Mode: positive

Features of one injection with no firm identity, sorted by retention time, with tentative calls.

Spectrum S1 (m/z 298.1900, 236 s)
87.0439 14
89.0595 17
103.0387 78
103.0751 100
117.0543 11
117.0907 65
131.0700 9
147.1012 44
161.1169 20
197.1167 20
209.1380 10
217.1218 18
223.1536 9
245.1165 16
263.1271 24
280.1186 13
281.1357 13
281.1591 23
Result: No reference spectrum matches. No formula scored well. By mass alone: 161.1169 C8H17O3+, 147.1012 C7H15O3+, 117.0907 C6H13O2+, 103.0751 C5H11O2+, 89.0595 C4H9O2+, 87.0439 C4H7O2+.

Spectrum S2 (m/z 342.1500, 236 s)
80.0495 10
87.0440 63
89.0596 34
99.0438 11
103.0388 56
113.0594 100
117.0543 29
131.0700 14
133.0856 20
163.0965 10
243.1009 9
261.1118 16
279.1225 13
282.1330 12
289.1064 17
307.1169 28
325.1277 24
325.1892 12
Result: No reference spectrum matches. Formula candidates: C11H24N3O9+, score 0.08. By mass alone: 131.0700 C6H11O3+, 117.0543 C5H9O3+, 113.0594 C6H9O2+, 103.0388 C4H7O3+, 99.0438 C5H7O2+, 89.0596 C4H9O2+, 87.0440 C4H7O2+, 80.0495 C5H6N+.

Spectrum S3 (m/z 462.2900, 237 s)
87.0440 100 C4H7O2+
89.0596 30 C4H9O2+
95.0490 7 C6H7O+
99.0440 8 C5H7O2+
103.0388 30 C4H7O3+
103.0752 5 C5H11O2+
104.0421 6
105.0429 5
113.0595 15 C6H9O2+
131.0700 20 C6H11O3+
133.0856 19
157.0859 4
175.0966 8 C8H15O4+
177.1121 6 C8H17O4+
201.1117 3
219.1217 6 C10H19O5+
395.2260 4 C18H35O9+ (CH9NO2 lost)
409.1524 4
Result: C19H44NO11+; most likely C19H40O11 as [M+NH4]+. No structure assigned. Class: Organooxygen compounds. (p = 0.72).
Chance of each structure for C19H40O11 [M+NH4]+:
  COC(O)COCCOCCOCCOCCOCCOCCOCCOCCO: 0.18
  OCCOCCOCCOCCOCCOCCOCCOCCOCCOCO: 0.05
  something else: 0.77

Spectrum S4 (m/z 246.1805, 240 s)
99.0438 5 C5H7O2+ (C6H17N3O lost)
133.1009 5
151.1114 3 C10H15O+ (CH9N3O2 lost)
153.0907 8 C9H13O2+ (C2H11N3O lost)
165.0907 5
168.1380 16 C10H18NO+ (CH6N2O2 lost)
169.0856 13
183.1012 8
186.1484 10 C10H20NO2+ (CH4N2O lost)
193.0855 4
193.1215 7
204.1591 3 C10H22NO3+ (CH2N2 lost)
211.0966 7
211.1320 13
228.0642 3
228.1706 6 C11H22N3O2+ (H2O lost)
229.1068 8
246.1812 100 C11H24N3O3+ (precursor)
Result: C11H24N3O3+; most likely C11H23N3O3 as [M+H]+. No structure assigned. A better scan would help confirm this. (p = 0.71)

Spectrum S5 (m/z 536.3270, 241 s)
87.0440 100 C4H7O2+
89.0596 36 C4H9O2+
95.0490 6 C6H7O+
103.0388 3
113.0595 22 C6H9O2+
117.0908 4
131.0700 14 C6H11O3+
133.0857 22
139.0750 2
157.0858 5 C8H13O3+
175.0962 5 C8H15O4+
177.1118 7 C8H17O4+
201.1115 3
212.1173 2
219.1225 3
483.2793 3
Result: C22H50NO13+; most likely C22H46O13 as [M+NH4]+. No structure assigned. Class: Organooxygen compounds. (p = 0.84)

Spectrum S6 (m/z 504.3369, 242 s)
87.0440 17 C4H7O2+
89.0596 65 C4H9O2+
99.0439 4
103.0388 100 C4H7O3+
103.0752 9 C5H11O2+
131.0700 8 C6H11O3+
133.0856 53
147.0649 12 C6H11O4+
163.0965 3
177.1118 17 C8H17O4+
178.0859 3
191.0909 5 C8H15O5+
207.1223 4
221.1375 3
235.1172 6 C10H19O6+
447.3445 3
459.2791 14 C20H43O11+ (C2H7N lost)
504.3375 5 C22H50NO11+ (precursor)
Result: C22H50NO11+; most likely C22H46O11 as [M+NH4]+. No structure assigned. Class: Organooxygen compounds. (p = 0.76).
Chance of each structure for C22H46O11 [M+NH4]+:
  CCOCCOCCOCCOCCOCCOCCOCCOCCOCCOCCO: 0.30
  something else: 0.70

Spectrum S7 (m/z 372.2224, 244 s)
87.0440 16 C4H7O2+
89.0596 100 C4H9O2+
103.0387 20 C4H7O3+
103.0751 28 C5H11O2+
117.0543 64 C5H9O3+
133.0856 78
147.1012 18 C7H15O3+
177.1120 14 C8H17O4+ (C7H17NO5 lost)
239.1483 12 C10H23O6+ (C5H11NO3 lost)
273.1115 14
291.1220 21
309.1324 13
319.1168 25
319.1533 12
337.1273 35
337.1638 11
355.1381 18
355.2332 14
Result: Tentatively COC(=O)COCCOCCOCCOCCOCCOCCO or a related isomer (C15H30O9, [M+NH4]+). Class: Carboxylic acids and derivatives. (p = 0.51).
Chance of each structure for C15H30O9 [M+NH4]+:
  COC(=O)COCCOCCOCCOCCOCCOCCO: 0.16
  O=C(O)CCOCCOCCOCCOCCOCCOCCO: 0.04
  something else: 0.80

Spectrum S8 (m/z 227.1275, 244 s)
85.0647 79 C5H9O+ (*CC=CCCO)
93.0696 29 C7H9+ (C5H10O4 lost)
99.0438 32 C5H7O2+ (C7H12O2 lost)
105.0696 28 C8H9+ (C4H10O4 lost)
107.0853 48 C8H11+ (C4H8O4 lost)
119.0852 28 C9H11+ (C3H8O4 lost)
121.0645 26 C8H9O+ (C4H10O3 lost)
121.1008 47
131.0852 59 C10H11+ (C2H8O4 lost)
145.1008 49
149.0958 99 C10H13O+ (C2H6O3 lost)
163.1113 65 C11H15O+ (CH2O2 + H2O lost)
165.0894 29
167.0699 31 C9H11O3+ (C3H8O lost)
167.1063 61 C10H15O2+ (*C1CCC(=O)C1CC=CCCO)
191.1061 100 C12H15O2+ (2 H2O lost)
209.1166 90 C12H17O3+ (H2O lost)
227.1270 34 C12H19O4+ (precursor)
Result: Likely 12-hydroxyjasmonic acid, O=C(O)CC1CCC(=O)C1CC=CCCO (C12H18O4, [M+H]+). Class: Fatty Acyls. (p = 0.83).
Chance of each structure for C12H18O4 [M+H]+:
  12-hydroxyjasmonic acid, O=C(O)CC1CCC(=O)C1CC=CCCO: 0.83
  5-[2-(5-acetyloxolan-2-yl)ethyl]oxolan-2-one, CC(=O)C1CCC(CCC2CCC(=O)O2)O1: 0.03
  something else: 0.14

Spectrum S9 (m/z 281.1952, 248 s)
89.0596 100 C4H9O2+ (C9H20O4 lost)
99.0438 13 C5H7O2+ (C8H22O4 lost)
103.0751 44 C5H11O2+ (C8H18O4 lost)
107.0700 13 C4H11O3+ (C9H18O3 lost)
117.0907 20 C6H13O2+ (C7H16O4 lost)
147.1013 24 C7H15O3+ (C6H14O3 lost)
161.0958 16
175.0750 13
175.1113 18
189.0901 15
199.1112 13
203.1057 18
217.0841 13
217.1213 26
235.1304 13
245.1151 26
263.0919 13
263.1288 33
Result: Best ion formula, uncertain: C13H29O6+. The call may need more than this one scan. (p = 0.53)

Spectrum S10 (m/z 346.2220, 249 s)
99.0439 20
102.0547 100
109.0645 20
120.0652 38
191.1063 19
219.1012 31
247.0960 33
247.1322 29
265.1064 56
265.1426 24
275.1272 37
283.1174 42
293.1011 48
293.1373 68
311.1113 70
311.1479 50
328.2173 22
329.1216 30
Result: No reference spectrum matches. No formula scored well. By mass alone: 120.0652 C4H10NO3+, 109.0645 C7H9O+, 102.0547 C4H8NO2+, 99.0439 C5H7O2+.

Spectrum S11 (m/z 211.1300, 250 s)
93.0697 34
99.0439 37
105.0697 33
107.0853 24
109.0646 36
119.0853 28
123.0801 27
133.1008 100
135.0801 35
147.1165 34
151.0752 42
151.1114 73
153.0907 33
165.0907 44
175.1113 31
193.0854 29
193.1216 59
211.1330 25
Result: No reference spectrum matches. No formula scored well. By mass alone: 165.0907 C10H13O2+, 151.0752 C9H11O2+, 135.0801 C9H11O+.

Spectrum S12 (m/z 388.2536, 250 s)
87.0439 100 C4H7O2+
89.0595 9 C4H9O2+
95.0489 3
113.0594 8 C6H9O2+
117.0907 3
131.0699 28 C6H11O3+
133.0856 4
175.0961 7 C8H15O4+
201.1112 3
219.1221 15
307.1750 7 C14H27O7+ (C2H11NO2 lost)
353.1212 3
Result: [M+NH4]+ of C16H34O9; best candidate, uncertain: Octaethylene glycol, OCCOCCOCCOCCOCCOCCOCCOCCO. Class: Organooxygen compounds. (p = 0.66).
Chance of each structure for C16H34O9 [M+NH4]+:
  Octaethylene glycol, OCCOCCOCCOCCOCCOCCOCCOCCO: 0.66
  something else: 0.34

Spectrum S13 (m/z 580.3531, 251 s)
87.0440 100 C4H7O2+
89.0596 40 C4H9O2+
95.0490 6 C6H7O+
113.0595 24 C6H9O2+
117.0909 4 C6H13O2+
131.0700 12 C6H11O3+
133.0857 25
139.0751 2
157.0858 5 C8H13O3+
175.0964 5 C8H15O4+
177.1119 7 C8H17O4+
201.1114 2
212.1178 14
219.1219 3
527.3058 2
Result: Best ion formula, uncertain: C24H54NO14+. Class: Organooxygen compounds. (p = 0.66).
Chance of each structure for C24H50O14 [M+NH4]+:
  OCCOCCOCCOCCOCCOCCOCCOCCOCCOCCOCCOCCOO: 0.20
  OCCOCCOCCOCCOCCOCCOOCCOCCOCCOCCOCCOCCO: 0.04
  something else: 0.76

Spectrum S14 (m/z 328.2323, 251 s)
89.0595 100 C4H9O2+
103.0751 81 C5H11O2+
117.0907 100 C6H13O2+
133.0856 56
147.1012 56 C7H15O3+ (C7H19NO4 lost)
161.1169 20 C8H17O3+ (C6H17NO4 lost)
177.1116 14 C8H17O4+ (C6H17NO3 lost)
229.1219 7
247.0958 12
247.1324 11
265.1061 11
275.0906 10
275.1267 17
293.1010 20
293.1372 20
311.1109 16
311.1479 11
311.2052 63 C14H31O7+ (NH3 lost)
Result: Best ion formula, uncertain: C14H34NO7+. (p = 0.75).
Chance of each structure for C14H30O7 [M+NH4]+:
  COCCOCCOCCOCCOCCOCCOC: 0.29
  CCOCCOCCOCCOCCOCCOCCO: 0.05
  something else: 0.66

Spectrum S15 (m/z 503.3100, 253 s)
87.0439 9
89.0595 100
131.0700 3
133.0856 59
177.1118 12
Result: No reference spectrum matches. Formula candidates: C24H49NaO7P+, score 0.55; C28H43N2O6+, score 0.36. The first would be C24H49O7P as [M+Na]+. By mass alone: 89.0595 C4H9O2+, 87.0439 C4H7O2+.
